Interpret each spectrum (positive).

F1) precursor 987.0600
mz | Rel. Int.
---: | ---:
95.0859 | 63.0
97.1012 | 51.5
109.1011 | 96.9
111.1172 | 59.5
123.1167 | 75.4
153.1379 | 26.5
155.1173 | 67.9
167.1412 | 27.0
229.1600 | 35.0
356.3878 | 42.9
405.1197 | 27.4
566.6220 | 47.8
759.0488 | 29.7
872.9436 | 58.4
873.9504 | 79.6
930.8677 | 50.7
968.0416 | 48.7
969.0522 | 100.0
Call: Neutral losses: H2O to 969.0522. By mass alone: 123.1167 C9H15+, 111.1172 C8H15+, 109.1011 C8H13+, 97.1012 C7H13+, 95.0859 C7H11+. No formula scored well. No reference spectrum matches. RT 4491 s.

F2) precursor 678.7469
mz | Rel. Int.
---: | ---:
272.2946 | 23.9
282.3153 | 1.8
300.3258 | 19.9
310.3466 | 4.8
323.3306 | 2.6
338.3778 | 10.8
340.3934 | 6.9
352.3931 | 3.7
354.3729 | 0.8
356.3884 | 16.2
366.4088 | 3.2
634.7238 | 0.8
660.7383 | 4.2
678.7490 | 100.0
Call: Neutral losses: H2O to 660.7383. Candidate ion formulas, none certain: C46H96NO+ (score 0.89, explains 100%). Assuming C46H96NO+: assigned ions: 356.3884 C23H50NO+, 300.3258 C19H42NO+, 272.2946 C17H38NO+. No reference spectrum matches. RT 4498 s.

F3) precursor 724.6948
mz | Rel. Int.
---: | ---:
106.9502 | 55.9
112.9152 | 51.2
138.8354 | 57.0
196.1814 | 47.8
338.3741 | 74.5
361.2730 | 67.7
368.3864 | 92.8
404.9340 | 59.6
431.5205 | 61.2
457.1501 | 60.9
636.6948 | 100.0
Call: Tentative composition C49H90NO2+. RT 4502 s.

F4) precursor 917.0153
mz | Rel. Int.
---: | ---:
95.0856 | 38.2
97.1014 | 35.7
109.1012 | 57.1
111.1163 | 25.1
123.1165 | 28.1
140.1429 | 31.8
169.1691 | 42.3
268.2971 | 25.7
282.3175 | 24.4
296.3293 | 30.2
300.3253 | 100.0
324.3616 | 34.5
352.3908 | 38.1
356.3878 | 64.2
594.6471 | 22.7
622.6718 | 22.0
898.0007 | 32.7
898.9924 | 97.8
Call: By mass alone: 169.1691 C10H21N2+, 140.1429 C9H18N+, 109.1012 C8H13+, 97.1014 C7H13+, 95.0856 C7H11+. No formula scored well. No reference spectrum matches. RT 4503 s.

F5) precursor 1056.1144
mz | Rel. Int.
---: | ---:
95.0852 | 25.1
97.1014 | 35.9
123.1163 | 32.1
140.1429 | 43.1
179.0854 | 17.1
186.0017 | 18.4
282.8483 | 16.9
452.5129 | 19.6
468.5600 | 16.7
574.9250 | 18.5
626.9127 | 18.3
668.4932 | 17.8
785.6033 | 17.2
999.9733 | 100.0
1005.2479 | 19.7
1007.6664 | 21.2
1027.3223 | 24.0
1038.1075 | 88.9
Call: Neutral losses: H2O to 1038.1075. By mass alone: 140.1429 C9H18N+, 123.1163 C9H15+, 97.1014 C7H13+, 95.0852 C7H11+. No formula scored well. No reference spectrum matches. RT 4504 s.

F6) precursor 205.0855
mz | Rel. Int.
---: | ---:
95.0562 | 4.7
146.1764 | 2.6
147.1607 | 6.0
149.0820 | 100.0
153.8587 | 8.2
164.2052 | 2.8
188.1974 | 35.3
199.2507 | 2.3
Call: Tentative composition C12H13O3+. A better scan would help confirm this. Much of the strong signal is not assigned to this ion. RT 4508 s.

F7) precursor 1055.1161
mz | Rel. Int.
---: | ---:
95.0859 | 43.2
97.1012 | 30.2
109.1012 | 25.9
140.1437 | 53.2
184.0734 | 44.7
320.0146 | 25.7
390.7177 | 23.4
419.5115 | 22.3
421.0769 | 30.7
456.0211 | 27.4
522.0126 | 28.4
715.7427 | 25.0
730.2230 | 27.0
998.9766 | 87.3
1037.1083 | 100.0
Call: Neutral losses: H2O to 1037.1083. By mass alone: 140.1437 C9H18N+, 109.1012 C8H13+, 97.1012 C7H13+, 95.0859 C7H11+. No formula scored well. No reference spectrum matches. RT 4517 s.

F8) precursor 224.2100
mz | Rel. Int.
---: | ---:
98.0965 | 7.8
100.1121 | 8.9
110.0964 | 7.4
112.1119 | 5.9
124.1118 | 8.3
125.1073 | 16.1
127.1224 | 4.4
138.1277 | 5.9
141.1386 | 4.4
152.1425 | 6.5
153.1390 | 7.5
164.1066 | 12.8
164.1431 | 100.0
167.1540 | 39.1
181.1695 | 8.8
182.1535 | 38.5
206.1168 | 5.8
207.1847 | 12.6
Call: Neutral losses: NH3 to 207.1847. Fragments: 167.1540 C10H19N2+, 164.1431 C11H18N+, 125.1073 C7H13N2+. Likely formula C13H25N3 ([M+H]+, ion C13H26N3+). RT 4518 s.
Ranked candidates for C13H25N3 [M+H]+: CC(C)C1N2CC3(C)CN1CC(C)(C2)C3N (0.11) | not listed (0.89)

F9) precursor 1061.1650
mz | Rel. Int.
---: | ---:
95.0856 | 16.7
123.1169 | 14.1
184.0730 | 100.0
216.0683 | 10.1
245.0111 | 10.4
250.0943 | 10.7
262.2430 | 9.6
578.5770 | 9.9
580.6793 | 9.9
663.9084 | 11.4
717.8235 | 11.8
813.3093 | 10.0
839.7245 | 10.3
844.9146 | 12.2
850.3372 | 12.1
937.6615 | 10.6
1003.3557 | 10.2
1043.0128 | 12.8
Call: By mass alone: 123.1169 C9H15+, 95.0856 C7H11+. No formula scored well. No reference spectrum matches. RT 4520 s.

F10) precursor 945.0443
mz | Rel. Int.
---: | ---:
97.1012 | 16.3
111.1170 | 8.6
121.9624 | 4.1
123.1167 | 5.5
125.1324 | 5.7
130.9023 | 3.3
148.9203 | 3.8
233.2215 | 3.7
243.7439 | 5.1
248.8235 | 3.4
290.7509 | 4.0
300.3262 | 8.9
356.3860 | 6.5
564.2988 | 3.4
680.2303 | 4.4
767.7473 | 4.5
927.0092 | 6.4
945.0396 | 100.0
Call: By mass alone: 125.1324 C9H17+, 123.1167 C9H15+, 111.1170 C8H15+, 97.1012 C7H13+. No formula scored well. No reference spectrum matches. RT 4526 s.

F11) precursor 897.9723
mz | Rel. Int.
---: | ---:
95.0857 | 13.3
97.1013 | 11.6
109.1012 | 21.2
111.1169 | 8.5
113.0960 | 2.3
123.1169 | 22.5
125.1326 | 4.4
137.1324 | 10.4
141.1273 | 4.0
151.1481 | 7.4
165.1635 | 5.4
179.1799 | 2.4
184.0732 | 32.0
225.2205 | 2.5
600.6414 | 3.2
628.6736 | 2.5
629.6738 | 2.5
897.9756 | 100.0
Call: By mass alone: 137.1324 C10H17+, 123.1169 C9H15+, 109.1012 C8H13+, 97.1013 C7H13+, 95.0857 C7H11+. No formula scored well. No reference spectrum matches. RT 4530 s.

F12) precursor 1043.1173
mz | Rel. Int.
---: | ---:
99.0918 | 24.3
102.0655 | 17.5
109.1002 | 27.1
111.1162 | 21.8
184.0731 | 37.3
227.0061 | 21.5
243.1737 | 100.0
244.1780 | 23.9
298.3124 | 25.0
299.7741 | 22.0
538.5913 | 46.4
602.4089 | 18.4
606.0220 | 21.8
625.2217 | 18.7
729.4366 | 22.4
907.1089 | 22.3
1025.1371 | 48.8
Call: By mass alone: 111.1162 C8H15+, 102.0655 C3H8N3O+, 99.0918 C5H11N2+. No formula scored well. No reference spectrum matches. RT 4533 s.

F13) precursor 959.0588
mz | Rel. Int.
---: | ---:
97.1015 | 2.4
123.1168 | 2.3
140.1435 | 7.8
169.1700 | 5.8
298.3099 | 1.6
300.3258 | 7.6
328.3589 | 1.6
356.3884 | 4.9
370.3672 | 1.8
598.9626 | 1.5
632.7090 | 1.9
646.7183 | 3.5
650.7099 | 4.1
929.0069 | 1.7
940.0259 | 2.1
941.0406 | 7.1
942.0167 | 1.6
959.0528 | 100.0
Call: By mass alone: 169.1700 C10H21N2+, 140.1435 C9H18N+, 123.1168 C9H15+, 97.1015 C7H13+. No formula scored well. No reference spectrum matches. RT 4558 s.

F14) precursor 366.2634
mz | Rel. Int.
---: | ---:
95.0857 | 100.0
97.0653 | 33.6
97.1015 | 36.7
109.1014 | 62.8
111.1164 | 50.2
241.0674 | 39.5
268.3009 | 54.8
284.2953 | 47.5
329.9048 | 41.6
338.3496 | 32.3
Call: Fragments: 111.1164 C8H15+, 109.1014 C8H13+, 97.1015 C7H13+, 95.0857 C7H11+. Tentative composition C21H36NO4+. RT 4559 s.

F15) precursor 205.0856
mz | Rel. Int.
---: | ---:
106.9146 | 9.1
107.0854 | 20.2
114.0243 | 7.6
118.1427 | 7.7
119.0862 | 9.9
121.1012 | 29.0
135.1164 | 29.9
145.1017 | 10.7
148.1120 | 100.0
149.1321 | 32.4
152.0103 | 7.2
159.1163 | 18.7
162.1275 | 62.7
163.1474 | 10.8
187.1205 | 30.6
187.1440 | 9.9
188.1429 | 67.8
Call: Tentative composition C12H13O3+. A better scan would help confirm this. RT 4569 s.

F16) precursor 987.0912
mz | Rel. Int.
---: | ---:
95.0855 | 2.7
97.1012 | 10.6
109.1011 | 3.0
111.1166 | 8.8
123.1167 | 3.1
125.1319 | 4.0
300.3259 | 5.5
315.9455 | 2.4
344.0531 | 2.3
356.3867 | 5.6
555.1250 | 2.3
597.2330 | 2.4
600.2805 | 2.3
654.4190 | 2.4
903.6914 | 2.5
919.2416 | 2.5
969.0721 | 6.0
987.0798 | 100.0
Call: By mass alone: 125.1319 C9H17+, 123.1167 C9H15+, 111.1166 C8H15+, 109.1011 C8H13+, 97.1012 C7H13+. No formula scored well. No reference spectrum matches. RT 4570 s.

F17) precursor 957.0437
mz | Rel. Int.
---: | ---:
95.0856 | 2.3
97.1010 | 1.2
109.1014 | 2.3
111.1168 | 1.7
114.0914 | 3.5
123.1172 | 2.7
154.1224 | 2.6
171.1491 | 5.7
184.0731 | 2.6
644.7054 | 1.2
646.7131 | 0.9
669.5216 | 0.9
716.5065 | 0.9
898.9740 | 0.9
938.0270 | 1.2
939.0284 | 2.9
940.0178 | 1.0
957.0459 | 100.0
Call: Neutral losses: NH3 to 940.0178. By mass alone: 123.1172 C9H15+, 111.1168 C8H15+, 109.1014 C8H13+, 97.1010 C7H13+, 95.0856 C7H11+. No formula scored well. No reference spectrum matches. RT 4573 s.

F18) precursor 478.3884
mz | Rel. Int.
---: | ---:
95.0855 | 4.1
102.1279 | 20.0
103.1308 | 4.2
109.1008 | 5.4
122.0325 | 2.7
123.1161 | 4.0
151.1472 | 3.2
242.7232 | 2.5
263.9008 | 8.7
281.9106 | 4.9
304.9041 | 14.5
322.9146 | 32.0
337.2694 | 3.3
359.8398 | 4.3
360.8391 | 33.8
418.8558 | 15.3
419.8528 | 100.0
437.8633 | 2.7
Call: By mass alone: 109.1008 C8H13+, 102.1279 C6H16N+. No formula scored well. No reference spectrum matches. RT 4576 s.

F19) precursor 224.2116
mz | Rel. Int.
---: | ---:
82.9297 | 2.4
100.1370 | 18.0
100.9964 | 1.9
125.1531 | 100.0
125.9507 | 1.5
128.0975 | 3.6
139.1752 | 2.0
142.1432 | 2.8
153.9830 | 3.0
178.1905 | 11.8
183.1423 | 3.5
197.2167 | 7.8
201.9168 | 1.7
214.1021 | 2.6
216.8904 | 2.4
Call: Composition C13H26N3+; not identified further. A better scan would help confirm this. Much of the strong signal is not assigned to this ion. RT 4588 s.

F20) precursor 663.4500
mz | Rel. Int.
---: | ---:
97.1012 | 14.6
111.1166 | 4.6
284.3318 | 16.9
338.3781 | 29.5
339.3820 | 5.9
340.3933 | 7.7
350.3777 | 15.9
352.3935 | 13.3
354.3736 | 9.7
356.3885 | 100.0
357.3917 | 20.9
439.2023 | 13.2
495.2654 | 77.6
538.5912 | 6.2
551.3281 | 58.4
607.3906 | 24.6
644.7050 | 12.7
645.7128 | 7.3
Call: Neutral losses: C4H8 to 607.3906. Composition C42H64O4P+; not identified further. A better scan would help confirm this. RT 4594 s.

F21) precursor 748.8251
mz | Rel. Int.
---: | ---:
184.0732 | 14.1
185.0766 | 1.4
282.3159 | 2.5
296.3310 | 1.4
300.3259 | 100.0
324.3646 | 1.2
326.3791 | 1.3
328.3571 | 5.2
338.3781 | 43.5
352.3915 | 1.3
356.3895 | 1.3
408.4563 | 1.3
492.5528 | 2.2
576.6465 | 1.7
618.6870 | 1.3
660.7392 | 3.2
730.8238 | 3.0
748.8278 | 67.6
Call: Candidate ion formulas, none certain: C51H106NO+ (score 0.88, explains 76%). Assuming C51H106NO+: peaks explained: 338.3781 C23H48N+, 328.3571 C21H46NO+, 300.3259 C19H42NO+. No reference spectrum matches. RT 4595 s.

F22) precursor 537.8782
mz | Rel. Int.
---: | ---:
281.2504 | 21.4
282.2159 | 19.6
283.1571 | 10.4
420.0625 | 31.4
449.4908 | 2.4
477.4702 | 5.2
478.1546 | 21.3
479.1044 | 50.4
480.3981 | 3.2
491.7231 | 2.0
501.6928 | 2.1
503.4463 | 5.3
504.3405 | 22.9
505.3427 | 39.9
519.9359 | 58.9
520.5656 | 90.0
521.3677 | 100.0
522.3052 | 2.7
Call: Likely inorganic or metal-containing ion. A better scan would help confirm this. RT 4605 s.

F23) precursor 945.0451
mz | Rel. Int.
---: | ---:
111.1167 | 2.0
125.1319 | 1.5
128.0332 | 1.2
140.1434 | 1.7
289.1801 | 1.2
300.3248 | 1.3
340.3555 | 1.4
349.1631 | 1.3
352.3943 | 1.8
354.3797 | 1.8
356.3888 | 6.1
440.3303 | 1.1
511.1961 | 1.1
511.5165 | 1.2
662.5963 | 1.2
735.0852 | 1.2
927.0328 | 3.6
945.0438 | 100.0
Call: Neutral losses: H2O to 927.0328. By mass alone: 140.1434 C9H18N+, 125.1319 C9H17+, 111.1167 C8H15+. No formula scored well. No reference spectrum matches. RT 4609 s.

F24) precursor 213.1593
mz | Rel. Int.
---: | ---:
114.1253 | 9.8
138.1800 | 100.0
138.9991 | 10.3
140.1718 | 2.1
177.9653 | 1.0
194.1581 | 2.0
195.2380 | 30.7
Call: Composition C11H21N2O2+; not identified further. A better scan would help confirm this. Much of the strong signal is not assigned to this ion. RT 4613 s.

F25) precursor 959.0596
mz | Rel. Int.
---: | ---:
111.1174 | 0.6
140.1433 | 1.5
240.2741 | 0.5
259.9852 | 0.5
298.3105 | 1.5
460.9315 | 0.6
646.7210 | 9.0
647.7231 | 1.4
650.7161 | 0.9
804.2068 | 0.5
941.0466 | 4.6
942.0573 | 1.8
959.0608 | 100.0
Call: Neutral losses: H2O to 941.0466. By mass alone: 140.1433 C9H18N+, 111.1174 C8H15+. No formula scored well. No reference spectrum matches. RT 4620 s.

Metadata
Organism: Homo sapiens
Mass spectrometer: LTQ Orbitrap Velos
Study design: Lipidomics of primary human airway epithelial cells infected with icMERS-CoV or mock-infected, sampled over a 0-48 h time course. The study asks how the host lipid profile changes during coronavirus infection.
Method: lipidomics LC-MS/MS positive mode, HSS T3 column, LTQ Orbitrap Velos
Treatment: icMERS-CoV infection
Time: 36 h
Material: primary human airway epithelial cells
Title: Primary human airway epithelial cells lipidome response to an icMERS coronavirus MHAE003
